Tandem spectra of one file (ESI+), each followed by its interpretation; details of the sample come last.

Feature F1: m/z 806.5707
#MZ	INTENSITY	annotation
86.095	319
124.999	248
146.981	381
184.074	10000	C5H15NO4P+
185.079	823
266.996	226
803.538	224
806.573	3086	precursor
Annotation?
Tentatively the lipid PC 38:6 (C46H80NO8P, [M+H]+). This scan alone may not settle the call. (p = 0.69). tR 14.1 min.

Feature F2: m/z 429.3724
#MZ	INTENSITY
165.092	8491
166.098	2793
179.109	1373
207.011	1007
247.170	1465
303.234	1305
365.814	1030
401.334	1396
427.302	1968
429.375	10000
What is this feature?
Ion formula probably C29H49O2+. tR 14.1 min.

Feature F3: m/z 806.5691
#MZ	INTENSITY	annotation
125.001	535
146.981	496
184.073	10000	C5H15NO4P+
185.076	582
806.569	3635	precursor
Annotation?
Likely formula C46H80NO8P ([M+H]+, ion C46H81NO8P+). Likely class: Glycerophospholipids. This scan alone may not settle the call. (p = 0.82). tR 14.1 min.

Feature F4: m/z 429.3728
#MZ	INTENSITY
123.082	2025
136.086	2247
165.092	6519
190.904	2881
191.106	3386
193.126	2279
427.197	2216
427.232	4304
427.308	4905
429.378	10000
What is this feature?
Small ions: 165.092 C10H13O2+. No formula scored well. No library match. tR 14.2 min.

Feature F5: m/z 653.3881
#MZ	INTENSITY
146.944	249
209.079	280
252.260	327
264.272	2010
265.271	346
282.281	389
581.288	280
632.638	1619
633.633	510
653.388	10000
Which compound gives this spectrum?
No formula scored well. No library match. tR 14.2 min.

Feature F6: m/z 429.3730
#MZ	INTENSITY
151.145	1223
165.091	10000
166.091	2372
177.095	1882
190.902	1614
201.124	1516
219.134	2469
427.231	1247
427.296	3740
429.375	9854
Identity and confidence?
Ion formula probably C29H49O2+. tR 14.2 min.

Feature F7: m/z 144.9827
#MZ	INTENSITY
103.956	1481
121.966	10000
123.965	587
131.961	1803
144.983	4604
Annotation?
Likely inorganic or metal-containing ion. This scan alone may not settle the call. (p = 0.62). tR 14.2 min.

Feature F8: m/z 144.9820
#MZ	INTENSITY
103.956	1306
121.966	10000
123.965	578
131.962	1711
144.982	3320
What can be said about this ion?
Likely inorganic or metal-containing ion. (p = 0.80). tR 14.2 min.

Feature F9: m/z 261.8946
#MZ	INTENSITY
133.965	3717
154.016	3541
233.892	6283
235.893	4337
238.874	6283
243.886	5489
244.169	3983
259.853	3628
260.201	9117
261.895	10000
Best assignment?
Likely inorganic or metal-containing ion. (p = 0.65). tR 14.2 min.

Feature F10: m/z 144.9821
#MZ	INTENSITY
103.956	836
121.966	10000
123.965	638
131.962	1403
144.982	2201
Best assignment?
Likely inorganic or metal-containing ion. (p = 0.80). tR 14.2 min.

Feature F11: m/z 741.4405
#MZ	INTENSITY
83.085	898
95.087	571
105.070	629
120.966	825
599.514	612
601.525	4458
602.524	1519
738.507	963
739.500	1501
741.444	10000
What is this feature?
Small ions: 105.070 C8H9+, 83.085 C6H11+. No formula scored well. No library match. tR 14.3 min.

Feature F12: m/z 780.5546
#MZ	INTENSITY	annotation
125.000	725	C2H6O4P+
184.074	10000	C5H15NO4P+
185.075	470
236.960	352
262.253	1074	C18H32N+
561.976	363
693.990	1826
694.996	443
736.044	571
780.563	792	precursor
What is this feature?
Likely formula C44H78NO8P ([M+H]+, ion C44H79NO8P+). Likely class: Glycerophospholipids. This scan alone may not settle the call. (p = 0.91). tR 14.3 min.

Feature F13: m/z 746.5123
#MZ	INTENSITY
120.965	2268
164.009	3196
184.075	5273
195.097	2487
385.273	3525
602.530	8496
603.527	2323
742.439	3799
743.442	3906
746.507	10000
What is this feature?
The ion is C41H74NNaO7P+. This ion alone may not settle the call. tR 14.3 min.

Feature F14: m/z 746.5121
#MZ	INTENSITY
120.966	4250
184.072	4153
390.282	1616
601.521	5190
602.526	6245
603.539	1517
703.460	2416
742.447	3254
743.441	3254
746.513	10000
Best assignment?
The ion is C41H74NNaO7P+. This ion alone may not settle the call. tR 14.4 min.

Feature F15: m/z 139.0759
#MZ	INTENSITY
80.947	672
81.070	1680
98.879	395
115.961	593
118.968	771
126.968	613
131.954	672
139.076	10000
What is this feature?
Ion formula probably C8H11O2+. This scan alone may not settle the call. tR 14.4 min.

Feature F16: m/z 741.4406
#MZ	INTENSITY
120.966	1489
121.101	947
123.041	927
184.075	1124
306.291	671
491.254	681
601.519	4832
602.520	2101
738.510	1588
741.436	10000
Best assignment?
Small ions: 121.101 C9H13+. No formula scored well. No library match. tR 14.4 min.

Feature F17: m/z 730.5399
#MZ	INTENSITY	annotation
113.063	372
184.074	10000	C5H15NO4P+
185.076	522
266.073	364
271.110	467	C13H20O4P+
277.115	341
542.493	380
544.503	887
727.562	847
730.542	2803	precursor
What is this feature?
Probably PC 32:2, C40H76NO8P, as [M+H]+. (p = 0.78). tR 14.4 min.

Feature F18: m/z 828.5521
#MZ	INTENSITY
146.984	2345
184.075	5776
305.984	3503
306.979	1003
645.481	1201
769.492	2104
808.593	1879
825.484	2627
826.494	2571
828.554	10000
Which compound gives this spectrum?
The ion is C48H79NO8P+. This scan alone may not settle the call. tR 14.4 min.

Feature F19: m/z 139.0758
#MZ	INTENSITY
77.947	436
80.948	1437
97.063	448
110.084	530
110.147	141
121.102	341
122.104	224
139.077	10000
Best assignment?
Ion formula probably C8H11O2+. This scan alone may not settle the call. tR 14.4 min.

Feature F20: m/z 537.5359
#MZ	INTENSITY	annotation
254.249	206
281.295	2930	C18H37N2+
282.280	10000	C18H36NO+
283.283	2235
299.307	2257	C18H39N2O+
300.309	524
489.802	299
537.536	6787	precursor
Identity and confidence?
[M+H]+ of C34H68N2O2; a weak lead is N-[2-(hexadecanoylamino)ethyl]hexadecanamide, CCCCCCCCCCCCCCCC(=O)NCCNC(=O)CCCCCCCCCCCCCCC or something close to it. Likely class: Fatty Acyls. (p = 0.68). tR 14.5 min.
Candidates for C34H68N2O2 [M+H]+, with the chance of each: N-[2-(hexadecanoylamino)ethyl]hexadecanamide, CCCCCCCCCCCCCCCC(=O)NCCNC(=O)CCCCCCCCCCCCCCC, p=68%; none of these, p=32%

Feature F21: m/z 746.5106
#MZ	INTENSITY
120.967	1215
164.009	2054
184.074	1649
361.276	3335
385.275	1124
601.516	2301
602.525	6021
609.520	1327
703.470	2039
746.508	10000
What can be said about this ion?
No formula scored well. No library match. tR 14.5 min.

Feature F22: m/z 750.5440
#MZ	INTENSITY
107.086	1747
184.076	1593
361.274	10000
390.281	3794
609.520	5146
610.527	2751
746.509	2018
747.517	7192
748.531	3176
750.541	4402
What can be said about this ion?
The ion is C43H77NO7P+. tR 14.5 min.

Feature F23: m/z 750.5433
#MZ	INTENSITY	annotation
120.965	1801
361.273	10000	C23H37O3+
362.281	2482
390.280	3765	C27H36NO+
609.525	4900	C41H69O3+
610.527	1554
746.514	2427
747.526	3982
748.527	1609
750.542	4573	precursor
What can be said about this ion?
The ion is C43H77NO7P+. Likely class: Glycerophospholipids. This scan alone may not settle the call. (p = 0.97). tR 14.6 min.

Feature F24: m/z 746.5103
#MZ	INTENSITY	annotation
164.008	2054
184.077	1599
361.274	6138	C23H37O3+
390.278	1650	C20H41NO4P+
601.521	2452	C39H69O4+
602.525	3076
605.493	1208	C41H65O3+
609.535	1324
703.469	1592	C41H68O7P+
746.510	10000	precursor
What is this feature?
Ion formula probably C43H73NO7P+. This scan alone may not settle the call. (p = 0.79). tR 14.6 min.

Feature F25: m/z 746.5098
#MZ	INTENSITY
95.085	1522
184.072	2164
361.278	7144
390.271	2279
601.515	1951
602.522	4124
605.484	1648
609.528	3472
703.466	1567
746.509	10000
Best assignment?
Ion formula probably C43H73NO7P+. This scan alone may not settle the call. tR 14.6 min.

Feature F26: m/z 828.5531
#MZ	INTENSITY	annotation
86.096	1968	C5H12N+
146.981	4373
184.073	5356	C5H15NO4P+
305.981	2971
306.979	1642
645.485	3171	C36H70O7P+
768.492	2031
825.484	2173
826.488	1338
828.551	10000	precursor
Best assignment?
Tentatively the lipid PC 40:8;O (C48H80NO9P, [M+H-H2O]+). (p = 0.61). tR 14.6 min.

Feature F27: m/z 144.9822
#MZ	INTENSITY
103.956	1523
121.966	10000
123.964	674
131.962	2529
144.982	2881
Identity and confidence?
Likely inorganic or metal-containing ion. (p = 0.80). tR 14.6 min.

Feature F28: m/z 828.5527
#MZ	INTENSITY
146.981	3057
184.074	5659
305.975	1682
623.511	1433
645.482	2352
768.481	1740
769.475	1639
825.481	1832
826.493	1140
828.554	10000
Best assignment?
Ion formula probably C46H80NNaO8P+. tR 14.6 min.

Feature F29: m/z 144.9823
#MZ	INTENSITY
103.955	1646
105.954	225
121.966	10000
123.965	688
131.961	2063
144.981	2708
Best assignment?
Likely inorganic or metal-containing ion. (p = 0.80). tR 14.6 min.

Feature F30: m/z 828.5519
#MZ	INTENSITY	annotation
86.098	1385	C5H12N+
146.982	5332	C2H5NaO4P+
184.072	4424	C9H12O4+•
305.981	1637
645.489	2146	C43H65O4+
646.487	1262
769.481	1097	C43H71NaO8P+
770.489	942	C43H72NaO8P+•
826.482	1252
828.555	10000	precursor
What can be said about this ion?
Likely formula C46H80NO8P ([M+Na]+, ion C46H80NNaO8P+). Likely class: Glycerophospholipids. (p = 0.75). tR 14.6 min.

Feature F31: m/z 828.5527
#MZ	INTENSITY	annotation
146.981	2520	C2H5NaO4P+
184.074	2175
305.981	942
623.504	921	C41H67O4+
645.483	2700	C34H71NaO7P+
646.491	1514
649.525	699
769.484	1296
825.476	1245
828.554	10000	precursor
Annotation?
Probably PC 38:6, C46H80NO8P, as [M+Na]+. (p = 0.75). tR 14.6 min.

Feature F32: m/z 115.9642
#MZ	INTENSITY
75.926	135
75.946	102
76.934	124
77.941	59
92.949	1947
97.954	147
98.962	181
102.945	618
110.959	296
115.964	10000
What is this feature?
Likely inorganic or metal-containing ion. (p = 0.80). tR 14.7 min.

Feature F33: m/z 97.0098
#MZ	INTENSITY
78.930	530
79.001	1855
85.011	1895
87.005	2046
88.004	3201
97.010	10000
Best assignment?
Ion formula probably C2H3F2O2+. tR 14.7 min.

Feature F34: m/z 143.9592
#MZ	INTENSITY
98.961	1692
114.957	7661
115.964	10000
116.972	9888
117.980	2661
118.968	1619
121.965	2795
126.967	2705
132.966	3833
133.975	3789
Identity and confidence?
Likely inorganic or metal-containing ion. (p = 0.80). tR 14.7 min.

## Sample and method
Organism or sample type: Homo sapiens
MS platform: maXis 4G
Preparation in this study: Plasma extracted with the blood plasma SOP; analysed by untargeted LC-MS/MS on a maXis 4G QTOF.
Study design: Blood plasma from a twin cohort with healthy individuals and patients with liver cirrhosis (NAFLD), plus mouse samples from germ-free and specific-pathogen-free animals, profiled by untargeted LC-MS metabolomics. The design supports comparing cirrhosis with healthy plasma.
Clinical group: healthy
Material: blood plasma
Dataset: Nobel twin study blood plasma
Tags: blood, serum, twins, NAFLD, Cirrhosis
Repository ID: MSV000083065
